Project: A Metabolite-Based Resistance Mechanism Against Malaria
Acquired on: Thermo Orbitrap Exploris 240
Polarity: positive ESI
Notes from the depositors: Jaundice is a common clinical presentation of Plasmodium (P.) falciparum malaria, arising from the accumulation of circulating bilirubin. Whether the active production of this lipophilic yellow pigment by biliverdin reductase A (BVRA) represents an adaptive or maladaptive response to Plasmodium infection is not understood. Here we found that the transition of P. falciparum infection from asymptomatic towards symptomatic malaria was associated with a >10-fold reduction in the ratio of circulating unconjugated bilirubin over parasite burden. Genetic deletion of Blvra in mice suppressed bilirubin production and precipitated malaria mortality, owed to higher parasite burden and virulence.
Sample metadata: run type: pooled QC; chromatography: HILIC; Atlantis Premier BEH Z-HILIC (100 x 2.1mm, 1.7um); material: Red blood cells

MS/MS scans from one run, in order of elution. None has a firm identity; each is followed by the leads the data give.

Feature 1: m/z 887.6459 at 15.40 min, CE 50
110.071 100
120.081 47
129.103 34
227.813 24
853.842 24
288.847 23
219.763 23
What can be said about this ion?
Fragments with one fitting formula: 120.081 C8H10N+, 110.071 C5H8N3+. Formula: undetermined. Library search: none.

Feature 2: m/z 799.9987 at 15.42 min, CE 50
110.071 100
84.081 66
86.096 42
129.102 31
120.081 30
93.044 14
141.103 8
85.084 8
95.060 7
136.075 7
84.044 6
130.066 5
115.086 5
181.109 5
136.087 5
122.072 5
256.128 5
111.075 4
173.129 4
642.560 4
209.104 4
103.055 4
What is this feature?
Fragments with one fitting formula: 141.103 C7H13N2O+, 136.075 C8H10NO+, 129.102 C6H13N2O+, 120.081 C8H10N+, 115.086 C5H11N2O+, 110.071 C5H8N3+, 95.060 C5H7N2+, 93.044 C5H5N2+, 86.096 C5H12N+, 84.081 C5H10N+, 84.044 C4H6NO+. Formula: undetermined. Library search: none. The spectrum may be mixed.

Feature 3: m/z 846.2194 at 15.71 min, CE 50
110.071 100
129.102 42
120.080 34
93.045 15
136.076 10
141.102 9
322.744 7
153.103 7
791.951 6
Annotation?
Fragments with one fitting formula: 141.102 C7H13N2O+, 136.076 C8H10NO+, 129.102 C6H13N2O+, 120.080 C8H10N+, 110.071 C5H8N3+, 93.045 C5H5N2+. Formula: undetermined. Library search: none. The spectrum may be mixed.
